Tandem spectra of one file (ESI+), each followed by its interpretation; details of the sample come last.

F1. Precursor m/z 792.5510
184.0739 [78], 231.0508 [24], 587.4995 [23] "C36H68NaO4+", 589.5268 [24], 609.4801 [95], 610.4882 [39], 621.4779 [76], 733.4784 [100] "C40H71NaO8P+", 734.4760 [63] "C39H70NNaO8P+", 758.6063 [31]
Call: C43H80NNaO8P+; most likely C43H80NO8P as [M+Na]+. No structure assigned. Likely class: Glycerophospholipids. Observed at 549 s.

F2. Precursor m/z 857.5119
283.0178 [100] "C6H13NaO9P+", 502.3270 [68], 503.3330 [16], 575.4955 [24], 576.2552 [42], 576.5021 [12], 577.2654 [14], 599.5073 [14], 821.5278 [10], 857.5092 [37] "C43H79NaO13P+ precursor"
Call: Tentatively the lipid PI 34:2 (C43H79O13P, [M+Na]+). A better scan would help confirm this. Observed at 436 s.

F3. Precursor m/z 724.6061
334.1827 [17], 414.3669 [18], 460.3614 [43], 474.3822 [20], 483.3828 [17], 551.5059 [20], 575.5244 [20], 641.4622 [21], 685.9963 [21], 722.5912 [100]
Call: Tentative composition C43H82NO7+. A better scan would help confirm this. Observed at 524 s.

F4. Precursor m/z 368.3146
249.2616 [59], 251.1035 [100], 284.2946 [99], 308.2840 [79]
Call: The ion is C22H42NO3+. A better scan would help confirm this. Observed at 502 s.

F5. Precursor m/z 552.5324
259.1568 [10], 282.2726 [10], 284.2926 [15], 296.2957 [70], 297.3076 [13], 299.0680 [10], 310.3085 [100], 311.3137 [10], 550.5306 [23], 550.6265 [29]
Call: Tentative composition C35H70NO3+. A better scan would help confirm this. Observed at 581 s.

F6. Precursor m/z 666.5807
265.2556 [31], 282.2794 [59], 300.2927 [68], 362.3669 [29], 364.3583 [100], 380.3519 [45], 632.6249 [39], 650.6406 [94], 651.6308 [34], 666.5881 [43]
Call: Tentative composition C44H76NO3+. Much of the strong signal is not assigned to this ion. Observed at 625 s.

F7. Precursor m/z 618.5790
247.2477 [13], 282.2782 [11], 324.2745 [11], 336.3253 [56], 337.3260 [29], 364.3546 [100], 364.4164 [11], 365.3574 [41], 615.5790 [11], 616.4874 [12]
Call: Tentative composition C40H76NO3+. A better scan would help confirm this. Observed at 584 s.

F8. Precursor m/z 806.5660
601.5160 [28], 602.5167 [16], 621.4805 [23], 623.4980 [100], 624.5014 [42], 745.4825 [10], 747.4974 [63], 748.4986 [28], 749.4974 [13] "C40H73NNaO8P+•", 806.5710 [40] "C44H82NNaO8P+ precursor"
Call: Tentative composition C44H82NNaO8P+. Likely class: Glycerophospholipids. Observed at 564 s.

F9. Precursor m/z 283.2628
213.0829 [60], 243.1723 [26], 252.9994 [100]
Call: Tentative composition C18H35O2+. Much of the strong signal is not assigned to this ion. Observed at 277 s.

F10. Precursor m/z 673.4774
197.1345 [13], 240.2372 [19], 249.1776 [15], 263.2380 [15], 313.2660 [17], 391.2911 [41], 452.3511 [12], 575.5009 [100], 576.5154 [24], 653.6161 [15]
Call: Tentative composition C37H70O8P+. Observed at 638 s.

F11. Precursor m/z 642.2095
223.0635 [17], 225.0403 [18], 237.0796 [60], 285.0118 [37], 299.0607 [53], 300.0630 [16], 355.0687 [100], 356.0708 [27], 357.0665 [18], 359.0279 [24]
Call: Likely siloxane background ion. Observed at 591 s.

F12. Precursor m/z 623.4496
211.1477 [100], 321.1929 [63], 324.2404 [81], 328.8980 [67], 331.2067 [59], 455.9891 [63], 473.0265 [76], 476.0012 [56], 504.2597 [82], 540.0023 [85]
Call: Tentative composition C32H59N6O6+. A better scan would help confirm this. Observed at 407 s.

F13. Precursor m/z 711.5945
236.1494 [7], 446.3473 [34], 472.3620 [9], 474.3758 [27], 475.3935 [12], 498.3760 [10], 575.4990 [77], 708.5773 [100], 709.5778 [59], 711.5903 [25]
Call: Tentative composition C42H80NO7+. The selected precursor is its M+1 isotope peak. Observed at 536 s.

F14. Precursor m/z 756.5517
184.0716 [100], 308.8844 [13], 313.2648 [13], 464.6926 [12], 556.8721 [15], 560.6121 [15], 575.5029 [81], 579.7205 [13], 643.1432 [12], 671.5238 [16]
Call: Tentative composition C42H79NO8P+. Observed at 383 s.

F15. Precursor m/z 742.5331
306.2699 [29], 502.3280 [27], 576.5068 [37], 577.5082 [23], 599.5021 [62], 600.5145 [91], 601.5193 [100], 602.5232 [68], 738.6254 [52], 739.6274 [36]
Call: The ion is C41H77NO8P+. A better scan would help confirm this. Observed at 454 s.

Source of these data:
Acquired on: maXis
Method: C18 reversed phase, ESI, maXis Q-TOF
Run type: blank
Project: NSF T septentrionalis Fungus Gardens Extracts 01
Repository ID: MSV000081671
